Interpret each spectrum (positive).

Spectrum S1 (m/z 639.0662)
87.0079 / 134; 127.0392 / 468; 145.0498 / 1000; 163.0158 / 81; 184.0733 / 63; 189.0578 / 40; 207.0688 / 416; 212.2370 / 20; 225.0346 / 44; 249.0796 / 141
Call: Fragments with one fitting formula: 145.0498 C6H9O4+, 127.0392 C6H7O3+, 87.0079 C3H3O3+. Eluted at 8.5 min.

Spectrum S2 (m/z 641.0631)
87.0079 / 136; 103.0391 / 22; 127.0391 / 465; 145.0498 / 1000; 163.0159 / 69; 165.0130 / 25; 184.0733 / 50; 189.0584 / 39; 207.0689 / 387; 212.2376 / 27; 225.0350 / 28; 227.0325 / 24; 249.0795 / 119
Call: Fragments with one fitting formula: 145.0498 C6H9O4+, 127.0391 C6H7O3+, 87.0079 C3H3O3+. Eluted at 8.5 min.

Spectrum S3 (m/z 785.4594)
91.0546 / 30 C7H7+; 93.0701 / 36 C7H9+; 95.0493 / 23 C6H7O+; 98.0966 / 27 C6H12N+; 107.0493 / 22 C7H7O+; 110.0968 / 41 C7H12N+; 112.1123 / 32 C7H14N+; 119.0860 / 29 C9H11+; 121.0649 / 25 C8H9O+; 689.4202 / 40; 707.4300 / 119; 725.4370 / 209 C41H61N2O9+ (C2H4O2 lost); 767.4523 / 59; 785.4603 / 1000 precursor
Call: Tentative composition C43H65N2O11+. Estimated probability 0.64. Eluted at 8.5 min.

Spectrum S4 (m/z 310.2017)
165.0915 / 360 C10H13O2+ (C7H15NO2 lost); 193.0863 / 274 C11H13O3+ (C6H15NO lost); 218.1177 / 561; 233.1179 / 263 C14H17O3+ (C3H11NO lost); 246.1129 / 839; 247.1700 / 407 C16H23O2+ (CH5NO2 lost); 261.1490 / 298 C16H21O3+ (CH7NO lost); 266.2119 / 657 C16H28NO2+ (CO2 lost); 275.1644 / 712 C17H23O3+ (H2O + NH3 lost); 278.1395 / 1000; 292.1931 / 282; 293.1387 / 495; 293.1749 / 828 C17H25O4+ (NH3 lost); 310.2029 / 567 precursor
Call: The ion is C17H28NO4+. Estimated probability 1.00. Eluted at 8.5 min.

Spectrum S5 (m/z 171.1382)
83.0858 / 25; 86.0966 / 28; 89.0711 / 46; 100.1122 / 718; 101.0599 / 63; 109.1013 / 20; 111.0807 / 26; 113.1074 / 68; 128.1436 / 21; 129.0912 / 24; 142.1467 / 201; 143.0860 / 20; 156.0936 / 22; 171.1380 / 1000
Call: Likely formula C10H18O2 ([M+H]+, ion C10H19O2+). Eluted at 8.5 min.

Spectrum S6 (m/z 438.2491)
107.0856 / 413 C8H11+; 133.1012 / 419 C10H13+; 311.1642 / 427 C20H23O3+ (C3H13NO4 lost); 325.1803 / 501 C21H25O3+ (C2H11NO4 lost); 343.1586 / 439; 343.1893 / 507; 371.1862 / 703 C22H27O5+ (CH9NO2 lost); 385.2011 / 509 C23H29O5+ (2 H2O + NH3 lost); 389.1527 / 619; 389.2039 / 558; 403.1724 / 415; 403.2155 / 1000; 421.1735 / 463; 421.2326 / 544
Call: Likely formula C23H32O7 ([M+NH4]+, ion C23H36NO7+). Estimated probability 0.99. Eluted at 8.5 min.

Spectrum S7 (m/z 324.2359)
105.0700 / 135 C8H9+; 133.0650 / 293 C9H9O+ (C10H25NS lost); 135.0806 / 1000 C9H11O+ (C10H23NS lost); 151.0755 / 130; 261.1489 / 21; 279.1782 / 332 C17H27OS+ (C2H7N lost); 289.1798 / 32; 307.1544 / 28; 307.1906 / 32
Call: Tentative composition C19H34NOS+. Estimated probability 0.53. Eluted at 8.6 min.

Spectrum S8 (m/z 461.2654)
81.0702 / 83 C6H9+; 105.0700 / 97 C8H9+; 107.0857 / 84 C8H11+; 145.1015 / 82 C11H13+; 147.1170 / 196 C11H15+; 173.1327 / 150 C13H17+; 187.1480 / 74 C14H19+; 282.1492 / 149 C18H20NO2+ (C7H17NO4 lost); 299.1759 / 193 C18H23N2O2+ (C7H14O4 lost); 300.1604 / 74 C18H22NO3+ (C7H15NO3 lost); 317.1863 / 267 C18H25N2O3+ (C7H12O3 lost); 425.2438 / 140 C25H33N2O4+ (2 H2O lost); 443.2545 / 1000 C25H35N2O5+ (H2O lost); 461.2682 / 215 precursor
Call: Tentative composition C25H37N2O6+. Estimated probability 0.53. Eluted at 8.6 min.

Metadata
Source given for the study: Ocean Environmental Samples
MS platform: Q Exactive
This injection: method: Q Exactive LC-MS
Study: 220420 PlumesBlooms EnvMetabOrbi
